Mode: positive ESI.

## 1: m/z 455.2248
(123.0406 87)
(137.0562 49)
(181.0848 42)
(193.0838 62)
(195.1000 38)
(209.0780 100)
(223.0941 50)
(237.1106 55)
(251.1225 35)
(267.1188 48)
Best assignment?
Likely formula C21H36O9 ([M+Na]+, ion C21H36NaO9+). Estimated probability 0.89. Retention time: 13.1 min.
Assigned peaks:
223.0941 C10H16NaO4+
267.1188 C12H20NaO5+

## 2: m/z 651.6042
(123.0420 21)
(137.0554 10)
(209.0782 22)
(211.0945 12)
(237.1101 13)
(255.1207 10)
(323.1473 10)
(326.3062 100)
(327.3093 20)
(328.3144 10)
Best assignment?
Tentative composition C40H79N2O4+. Estimated probability 0.55. Retention time: 8.9 min.
Assigned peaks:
326.3062 C20H40NO2+

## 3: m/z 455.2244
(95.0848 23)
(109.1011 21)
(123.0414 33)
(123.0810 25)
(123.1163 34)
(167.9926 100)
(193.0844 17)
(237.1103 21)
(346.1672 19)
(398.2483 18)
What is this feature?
Likely formula C21H36O9 ([M+Na]+, ion C21H36NaO9+). Estimated probability 0.71. Retention time: 11.3 min.
Assigned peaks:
95.0848 C7H11+
109.1011 C8H13+
123.1163 C9H15+

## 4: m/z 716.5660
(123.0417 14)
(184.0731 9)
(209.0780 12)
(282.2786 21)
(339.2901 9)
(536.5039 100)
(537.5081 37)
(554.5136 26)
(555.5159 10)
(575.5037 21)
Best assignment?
Tentatively the lipid HexCer 34:1;O3 (C40H77NO9, [M+H]+). Estimated probability 0.52. Retention time: 10.0 min.
Assigned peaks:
282.2786 C18H36NO+
339.2901 C21H39O3+
536.5039 C34H66NO3+
554.5136 C34H68NO4+
575.5037 C37H67O4+

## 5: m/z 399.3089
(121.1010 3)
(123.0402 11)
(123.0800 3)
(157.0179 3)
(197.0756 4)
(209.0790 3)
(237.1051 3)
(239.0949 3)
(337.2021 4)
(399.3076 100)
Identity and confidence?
Fragments with one fitting formula: 121.1010 C9H13+. Retention time: 7.8 min.

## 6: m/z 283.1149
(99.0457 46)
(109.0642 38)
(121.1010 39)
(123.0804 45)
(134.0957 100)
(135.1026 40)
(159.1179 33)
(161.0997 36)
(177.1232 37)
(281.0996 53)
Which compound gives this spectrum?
Tentative composition C12H20NaO6+. A better scan would help confirm this. Retention time: 8.8 min.

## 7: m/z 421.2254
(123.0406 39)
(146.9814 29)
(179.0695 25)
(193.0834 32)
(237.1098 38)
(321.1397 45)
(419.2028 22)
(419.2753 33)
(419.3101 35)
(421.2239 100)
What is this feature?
Tentative composition C18H38NaO7S+. The call may need more than this one scan. Retention time: 12.3 min.

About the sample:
Source given for the study: food metagenome
MS platform: maXis
Preparation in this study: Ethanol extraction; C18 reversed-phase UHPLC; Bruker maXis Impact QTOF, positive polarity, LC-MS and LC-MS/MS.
Run details: setting: Amazon food; method: C18 RP-UHPLC, maXis Impact, positive mode; material: food; extract: ethanol; food: Pasta with cheese
Data set: UrbanizationGradient Foods
